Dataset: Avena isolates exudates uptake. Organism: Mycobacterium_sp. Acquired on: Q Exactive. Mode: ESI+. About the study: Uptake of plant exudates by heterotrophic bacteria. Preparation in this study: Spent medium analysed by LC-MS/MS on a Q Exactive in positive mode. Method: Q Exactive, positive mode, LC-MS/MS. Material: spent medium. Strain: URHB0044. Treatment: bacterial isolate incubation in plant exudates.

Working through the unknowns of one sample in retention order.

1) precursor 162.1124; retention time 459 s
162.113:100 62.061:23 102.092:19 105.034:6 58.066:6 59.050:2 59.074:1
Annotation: Fragments with one fitting formula: 102.092 C5H12NO+, 62.061 C2H8NO+, 59.050 C3H7O+, 58.066 C3H8N+. No formula scored well. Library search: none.

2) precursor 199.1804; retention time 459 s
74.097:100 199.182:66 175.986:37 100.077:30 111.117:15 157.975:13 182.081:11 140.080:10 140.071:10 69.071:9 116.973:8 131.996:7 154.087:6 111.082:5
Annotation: Fragments with one fitting formula: 111.117 C8H15+, 111.082 C7H11O+, 100.077 C5H10NO+, 74.097 C4H12N+, 69.071 C5H9+. No formula scored well. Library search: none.

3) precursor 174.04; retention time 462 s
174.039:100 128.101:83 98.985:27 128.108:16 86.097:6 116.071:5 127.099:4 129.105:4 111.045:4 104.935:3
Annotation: No formula scored well. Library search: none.

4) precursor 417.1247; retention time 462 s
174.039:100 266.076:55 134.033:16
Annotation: No formula scored well. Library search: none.

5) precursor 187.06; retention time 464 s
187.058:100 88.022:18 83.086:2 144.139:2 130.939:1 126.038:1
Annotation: Fragments with one fitting formula: 83.086 C6H11+. No formula scored well. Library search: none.

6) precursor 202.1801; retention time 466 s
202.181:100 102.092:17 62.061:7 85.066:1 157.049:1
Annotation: Fragments with one fitting formula: 102.092 C5H12NO+, 85.066 C5H9O+, 62.061 C2H8NO+. No formula scored well. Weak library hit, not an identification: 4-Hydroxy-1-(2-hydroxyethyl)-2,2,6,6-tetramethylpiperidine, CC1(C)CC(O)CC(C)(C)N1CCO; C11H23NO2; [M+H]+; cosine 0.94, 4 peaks.

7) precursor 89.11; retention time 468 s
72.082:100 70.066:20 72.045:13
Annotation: Fragments with one fitting formula: 72.082 C4H10N+. No formula scored well. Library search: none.

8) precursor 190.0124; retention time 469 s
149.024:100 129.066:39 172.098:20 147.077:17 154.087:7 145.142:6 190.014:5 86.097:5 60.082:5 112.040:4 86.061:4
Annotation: No formula scored well. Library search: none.

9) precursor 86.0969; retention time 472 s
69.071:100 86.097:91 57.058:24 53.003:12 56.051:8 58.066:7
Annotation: Fragments with one fitting formula: 69.071 C5H9+, 58.066 C3H8N+, 56.051 C3H6N+. No formula scored well. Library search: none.

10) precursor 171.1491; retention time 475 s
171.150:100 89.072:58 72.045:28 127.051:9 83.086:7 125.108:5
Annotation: Fragments with one fitting formula: 125.108 C7H13N2+, 89.072 C3H9N2O+, 83.086 C6H11+, 72.045 C3H6NO+. No formula scored well. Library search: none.

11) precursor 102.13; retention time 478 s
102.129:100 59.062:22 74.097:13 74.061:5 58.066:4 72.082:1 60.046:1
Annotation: Fragments with one fitting formula: 74.097 C4H12N+, 58.066 C3H8N+. No formula scored well. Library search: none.

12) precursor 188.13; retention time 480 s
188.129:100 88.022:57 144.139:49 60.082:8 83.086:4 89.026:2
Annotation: Fragments with one fitting formula: 83.086 C6H11+, 60.082 C3H10N+. No formula scored well. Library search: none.

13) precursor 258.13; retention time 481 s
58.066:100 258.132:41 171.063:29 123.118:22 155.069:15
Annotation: Fragments with one fitting formula: 58.066 C3H8N+. No formula scored well. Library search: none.

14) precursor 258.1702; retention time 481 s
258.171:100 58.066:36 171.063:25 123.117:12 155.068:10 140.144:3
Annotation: Fragments with one fitting formula: 140.144 C9H18N+, 123.117 C9H15+, 58.066 C3H8N+. No formula scored well. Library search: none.

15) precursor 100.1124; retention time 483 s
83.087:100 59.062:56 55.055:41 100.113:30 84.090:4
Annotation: Fragments with one fitting formula: 83.087 C6H11+, 55.055 C4H7+. No formula scored well. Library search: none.

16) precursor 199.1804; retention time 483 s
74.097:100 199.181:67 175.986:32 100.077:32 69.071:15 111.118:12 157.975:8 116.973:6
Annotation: Fragments with one fitting formula: 111.118 C8H15+, 100.077 C5H10NO+, 74.097 C4H12N+, 69.071 C5H9+. No formula scored well. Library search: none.

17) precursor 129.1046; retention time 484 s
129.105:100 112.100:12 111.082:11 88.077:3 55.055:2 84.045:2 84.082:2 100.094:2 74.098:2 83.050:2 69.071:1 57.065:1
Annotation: Fragments with one fitting formula: 88.077 C4H10NO+, 84.082 C5H10N+, 84.045 C4H6NO+, 83.050 C5H7O+, 69.071 C5H9+. Often a marker: 84.082 (lysine or pipecolate immonium), 84.045 (glutamate or glutamine fragment); isomers are possible. No formula scored well. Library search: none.

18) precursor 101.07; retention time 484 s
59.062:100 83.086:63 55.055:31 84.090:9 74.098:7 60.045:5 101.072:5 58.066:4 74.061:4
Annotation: Fragments with one fitting formula: 59.062 C2H7N2+. No formula scored well. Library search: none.

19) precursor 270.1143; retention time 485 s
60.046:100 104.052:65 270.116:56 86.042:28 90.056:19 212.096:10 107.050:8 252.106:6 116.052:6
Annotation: Fragments with one fitting formula: 107.050 C7H7O+, 90.056 C3H8NO2+, 60.046 C2H6NO+. No formula scored well. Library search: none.
